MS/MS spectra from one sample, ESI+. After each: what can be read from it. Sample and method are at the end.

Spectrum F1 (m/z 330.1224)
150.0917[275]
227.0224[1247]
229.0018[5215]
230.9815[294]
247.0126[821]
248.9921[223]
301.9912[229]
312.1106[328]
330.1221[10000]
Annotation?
Fragments with one fitting formula: 150.0917 C9H12NO+. Formula candidates: C11H24NO8S+, score 0.09. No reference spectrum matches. tR 110 s.

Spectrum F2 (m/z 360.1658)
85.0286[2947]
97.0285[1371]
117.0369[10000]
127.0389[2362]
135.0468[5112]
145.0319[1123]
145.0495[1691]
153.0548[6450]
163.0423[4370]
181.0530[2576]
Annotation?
Fragments with one fitting formula: 153.0548 C8H9O3+, 127.0389 C6H7O3+, 97.0285 C5H5O2+, 85.0286 C4H5O2+. Formula: undetermined. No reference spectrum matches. tR 45 s.

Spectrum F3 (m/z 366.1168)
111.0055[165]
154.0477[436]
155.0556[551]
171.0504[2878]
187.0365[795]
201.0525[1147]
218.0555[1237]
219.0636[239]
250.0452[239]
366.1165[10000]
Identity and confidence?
Formula candidates: C15H21NNaO8+, score 0.53. Top candidate: [M+Na]+ of C15H21NO8. Under C15H21NNaO8+: fragment formulas: 219.0636 C10H12NaO4+, 201.0525 C10H10NaO3+, 187.0365 C9H8NaO3+, 171.0504 C4H11O7+, 155.0556 C4H11O6+, 154.0477 C5H9NNaO3+, 111.0055 C3H4NaO3+. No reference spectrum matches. tR 57 s.

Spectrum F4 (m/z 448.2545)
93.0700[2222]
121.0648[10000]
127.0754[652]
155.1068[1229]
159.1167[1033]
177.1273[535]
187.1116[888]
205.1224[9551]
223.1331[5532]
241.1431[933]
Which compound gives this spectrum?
Ion formula probably C21H38NO9+. tR 91 s.
Fragment ions: m/z 241.1431 C13H21O4+ | m/z 223.1331 C13H19O3+ | m/z 205.1224 C13H17O2+ | m/z 187.1116 C13H15O+ | m/z 177.1273 C12H17O+ | m/z 159.1167 C12H15+ | m/z 155.1068 C9H15O2+ | m/z 127.0754 C7H11O2+ | m/z 121.0648 C8H9O+ | m/z 93.0700 C7H9+

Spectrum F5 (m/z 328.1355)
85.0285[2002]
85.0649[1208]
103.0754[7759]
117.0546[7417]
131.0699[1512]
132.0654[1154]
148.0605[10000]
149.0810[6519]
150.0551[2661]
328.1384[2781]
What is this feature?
Fragments with one fitting formula: 149.0810 C6H13O4+, 132.0654 C5H10NO3+, 117.0546 C5H9O3+, 103.0754 C5H11O2+, 85.0649 C5H9O+, 85.0285 C4H5O2+. Formula candidates: C10H22N3O9+, score 0.18. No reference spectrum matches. tR 34 s.

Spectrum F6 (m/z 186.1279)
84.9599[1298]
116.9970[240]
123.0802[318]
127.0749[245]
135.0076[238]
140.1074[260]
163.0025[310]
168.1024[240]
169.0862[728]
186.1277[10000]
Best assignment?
Formula: undetermined. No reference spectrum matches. tR 99 s.

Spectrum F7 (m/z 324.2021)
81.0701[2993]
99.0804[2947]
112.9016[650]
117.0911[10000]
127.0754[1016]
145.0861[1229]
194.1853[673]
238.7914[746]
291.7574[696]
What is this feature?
Likely formula C14H26O7 ([M+NH4]+, ion C14H30NO7+). tR 46 s.
Fragment ions: m/z 145.0861 C7H13O3+ (C7H17NO4 lost) | m/z 127.0754 C7H11O2+ (C7H19NO5 lost) | m/z 117.0911 C6H13O2+ | m/z 99.0804 C6H11O+ | m/z 81.0701 C6H9+

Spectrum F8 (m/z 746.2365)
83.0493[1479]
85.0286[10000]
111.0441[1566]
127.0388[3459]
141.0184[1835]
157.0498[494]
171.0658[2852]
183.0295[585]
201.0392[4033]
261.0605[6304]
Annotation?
Likely formula C28H40O22 ([M+NH4]+, ion C28H44NO22+). tR 63 s.
Fragment ions: m/z 261.0605 C10H13O8+ | m/z 201.0392 C8H9O6+ | m/z 183.0295 C8H7O5+ | m/z 171.0658 C8H11O4+ | m/z 157.0498 C7H9O4+ | m/z 141.0184 C6H5O4+ | m/z 127.0388 C6H7O3+ | m/z 111.0441 C6H7O2+ | m/z 85.0286 C4H5O2+ | m/z 83.0493 C5H7O+

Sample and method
Organism or sample type: Cucumis melo
Mass spectrometer: q-exactive
Study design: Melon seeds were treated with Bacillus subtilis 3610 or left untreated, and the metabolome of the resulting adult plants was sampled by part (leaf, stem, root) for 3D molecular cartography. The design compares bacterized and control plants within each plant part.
Treatment: untreated seeds (control)
Material: leaf
Time: 45 days plant
Title: Bacterized plants 2 - control and 3610
